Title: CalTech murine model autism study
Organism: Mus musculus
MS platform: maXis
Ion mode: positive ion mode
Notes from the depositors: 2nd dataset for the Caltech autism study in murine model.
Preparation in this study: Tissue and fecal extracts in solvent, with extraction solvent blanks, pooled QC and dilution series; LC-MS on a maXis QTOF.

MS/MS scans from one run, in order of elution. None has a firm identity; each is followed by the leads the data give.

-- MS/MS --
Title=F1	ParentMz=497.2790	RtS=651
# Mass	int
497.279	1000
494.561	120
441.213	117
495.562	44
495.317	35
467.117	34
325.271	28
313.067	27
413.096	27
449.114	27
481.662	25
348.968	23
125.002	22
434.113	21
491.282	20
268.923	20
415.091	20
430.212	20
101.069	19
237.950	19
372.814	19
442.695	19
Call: The ion is C28H43NaO4P+. Another ion of the same compound would help confirm this.

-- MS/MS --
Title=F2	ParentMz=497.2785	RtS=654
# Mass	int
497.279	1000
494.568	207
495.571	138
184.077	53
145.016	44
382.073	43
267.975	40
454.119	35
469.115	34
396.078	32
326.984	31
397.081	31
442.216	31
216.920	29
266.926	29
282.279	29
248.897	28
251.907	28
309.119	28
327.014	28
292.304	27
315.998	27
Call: Best ion formula, uncertain: C28H43NaO4P+. Another ion of the same compound would help confirm this.

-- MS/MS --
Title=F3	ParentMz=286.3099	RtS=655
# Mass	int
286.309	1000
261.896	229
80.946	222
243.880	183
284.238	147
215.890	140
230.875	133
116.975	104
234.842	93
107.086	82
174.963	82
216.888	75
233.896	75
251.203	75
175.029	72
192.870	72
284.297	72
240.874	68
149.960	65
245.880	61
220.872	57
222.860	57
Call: Best ion formula, uncertain: C18H40NO+. A better scan would help confirm this. Much of the strong signal is not assigned to this ion.

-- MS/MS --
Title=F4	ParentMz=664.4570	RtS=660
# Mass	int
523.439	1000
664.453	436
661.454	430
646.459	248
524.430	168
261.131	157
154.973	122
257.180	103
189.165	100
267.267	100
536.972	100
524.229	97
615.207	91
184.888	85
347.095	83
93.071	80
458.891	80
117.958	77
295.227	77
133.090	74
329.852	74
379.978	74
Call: Precursor loses C2H8NO4P to 523.439.

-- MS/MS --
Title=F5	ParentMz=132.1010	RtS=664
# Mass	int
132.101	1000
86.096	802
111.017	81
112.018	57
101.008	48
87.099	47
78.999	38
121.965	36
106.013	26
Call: C6H14NO2+; most likely C6H13NO2 as [M+H]+. No structure assigned. A better scan would help confirm this. Confidence 0.91.
Annotated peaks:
- m/z 132.101 precursor
- m/z 86.096 C5H12N+ loss of CH2O2
Candidates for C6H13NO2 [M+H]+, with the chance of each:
- Leucine, CC(C)CC(N)C(=O)O: 0.42
- Isoleucine, CCC(C)C(N)C(=O)O: 0.08
- something else: 0.50

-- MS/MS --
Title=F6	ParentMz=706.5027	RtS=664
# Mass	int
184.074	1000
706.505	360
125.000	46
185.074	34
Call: Likely the lipid PC 29:1;O (C37H72NO9P, [M+H]+). Another ion of the same compound would help confirm this. Confidence 0.72.
Annotated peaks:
- m/z 706.505 precursor
- m/z 184.074 C5H15NO4P+
- m/z 125.000 C2H6O4P+

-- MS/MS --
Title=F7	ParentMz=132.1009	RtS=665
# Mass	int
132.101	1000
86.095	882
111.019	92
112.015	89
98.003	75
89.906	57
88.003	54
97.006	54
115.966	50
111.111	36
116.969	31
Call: C6H14NO2+; most likely C6H13NO2 as [M+H]+. No structure assigned. A better scan would help confirm this. Confidence 0.76.
Annotated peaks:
- m/z 132.101 precursor
- m/z 86.095 C5H12N+ loss of CH2O2
Candidates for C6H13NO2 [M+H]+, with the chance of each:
- Leucine, CC(C)CC(N)C(=O)O: 0.45
- Isoleucine, CCC(C)C(N)C(=O)O: 0.06
- something else: 0.49

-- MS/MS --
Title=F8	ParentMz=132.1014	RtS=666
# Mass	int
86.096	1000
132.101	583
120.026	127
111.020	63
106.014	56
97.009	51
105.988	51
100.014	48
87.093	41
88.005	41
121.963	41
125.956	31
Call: [M+H]+ of C6H13NO2; a weak lead is Leucine, CC(C)CC(N)C(=O)O or something close to it. Class: Carboxylic acids and derivatives. A better scan would help confirm this. Confidence 0.58.
Annotated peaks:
- m/z 132.101 precursor
- m/z 86.096 C5H12N+ loss of CH2O2
Candidates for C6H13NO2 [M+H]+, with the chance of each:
- Leucine, CC(C)CC(N)C(=O)O: 0.58
- Isoleucine, CCC(C)C(N)C(=O)O: 0.08
- something else: 0.34

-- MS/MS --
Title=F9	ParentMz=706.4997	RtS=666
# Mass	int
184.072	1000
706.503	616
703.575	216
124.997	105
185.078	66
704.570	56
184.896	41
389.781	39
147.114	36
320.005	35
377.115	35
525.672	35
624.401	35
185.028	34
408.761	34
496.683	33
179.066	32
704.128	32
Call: A weak lead: PC 29:1;O, C37H72NO9P, [M+H]+. Another ion of the same compound would help confirm this. Confidence 0.62.
Annotated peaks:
- m/z 706.503 precursor
- m/z 184.072 C5H15NO4P+

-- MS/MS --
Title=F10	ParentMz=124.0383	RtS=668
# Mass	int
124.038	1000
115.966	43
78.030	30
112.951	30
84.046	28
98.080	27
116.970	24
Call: The ion is C6H6NO2+. A better scan would help confirm this.

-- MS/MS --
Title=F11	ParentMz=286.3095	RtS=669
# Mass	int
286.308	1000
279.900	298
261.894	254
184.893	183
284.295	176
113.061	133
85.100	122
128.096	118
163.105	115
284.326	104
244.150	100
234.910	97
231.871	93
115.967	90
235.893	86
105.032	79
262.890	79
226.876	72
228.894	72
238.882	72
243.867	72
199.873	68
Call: Unassigned.

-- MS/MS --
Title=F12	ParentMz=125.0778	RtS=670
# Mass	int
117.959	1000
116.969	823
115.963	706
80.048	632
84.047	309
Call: Reads as inorganic or metal-containing ion. A better scan would help confirm this. Confidence 0.56.

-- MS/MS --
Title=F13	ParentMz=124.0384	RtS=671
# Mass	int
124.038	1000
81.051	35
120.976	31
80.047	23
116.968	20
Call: The ion is C6H6NO2+. A better scan would help confirm this.

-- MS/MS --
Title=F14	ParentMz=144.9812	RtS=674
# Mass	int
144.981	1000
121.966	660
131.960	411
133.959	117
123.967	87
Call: Reads as inorganic or metal-containing ion. Confidence 0.80.

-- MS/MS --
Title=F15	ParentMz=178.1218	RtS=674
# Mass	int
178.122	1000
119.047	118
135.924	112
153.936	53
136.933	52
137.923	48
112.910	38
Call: The ion is C11H16NO+. A better scan would help confirm this.

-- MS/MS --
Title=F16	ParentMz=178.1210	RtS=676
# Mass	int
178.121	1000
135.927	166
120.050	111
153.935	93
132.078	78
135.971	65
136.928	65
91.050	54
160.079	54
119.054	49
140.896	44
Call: The ion is C11H16NO+. A better scan would help confirm this.

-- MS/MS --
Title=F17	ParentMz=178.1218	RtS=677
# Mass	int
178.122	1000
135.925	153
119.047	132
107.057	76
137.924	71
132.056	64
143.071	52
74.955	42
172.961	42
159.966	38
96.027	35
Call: The ion is C11H16NO+. A better scan would help confirm this.

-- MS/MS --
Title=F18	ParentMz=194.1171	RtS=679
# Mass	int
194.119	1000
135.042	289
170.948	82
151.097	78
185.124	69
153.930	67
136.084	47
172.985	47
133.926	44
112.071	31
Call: The ion is C11H16NO2+.

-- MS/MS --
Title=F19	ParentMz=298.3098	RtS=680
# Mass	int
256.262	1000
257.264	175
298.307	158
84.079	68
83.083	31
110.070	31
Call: C19H40NO+; most likely C19H39NO as [M+H]+. No structure assigned. A better scan would help confirm this. Confidence 0.80.
Annotated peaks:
- m/z 256.262 C16H34NO+ loss of C3H6
Candidates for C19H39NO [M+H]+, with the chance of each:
- Palmitoylisopropylamide, CCCCCCCCCCCCCCCC(=O)NC(C)C: 0.11
- something else: 0.89

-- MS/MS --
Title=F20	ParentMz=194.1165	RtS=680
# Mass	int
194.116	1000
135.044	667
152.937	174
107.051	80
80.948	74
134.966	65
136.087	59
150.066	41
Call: Best ion formula, uncertain: C11H16NO2+. Confidence 0.78.
Annotated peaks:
- m/z 194.116 precursor
- m/z 135.044 C8H7O2+ loss of C3H9N

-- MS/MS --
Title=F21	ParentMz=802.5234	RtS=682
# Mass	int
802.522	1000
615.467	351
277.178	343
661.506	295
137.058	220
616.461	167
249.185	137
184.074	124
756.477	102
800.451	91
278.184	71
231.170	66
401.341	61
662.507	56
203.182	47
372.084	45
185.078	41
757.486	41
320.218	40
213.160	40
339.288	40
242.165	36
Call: Precursor loses C2H6O to 756.477, C2H8NO4P to 661.506.

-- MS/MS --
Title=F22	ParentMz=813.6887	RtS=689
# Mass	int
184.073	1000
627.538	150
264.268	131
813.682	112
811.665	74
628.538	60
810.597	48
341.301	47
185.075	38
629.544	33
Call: C47H94N2O6P+; most likely C47H93N2O6P as [M+H]+. No structure assigned. Class: Sphingolipids. Confidence 0.82.
Annotated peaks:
- m/z 813.682 precursor
- m/z 264.268 C18H34N+
- m/z 184.073 C5H15NO4P+
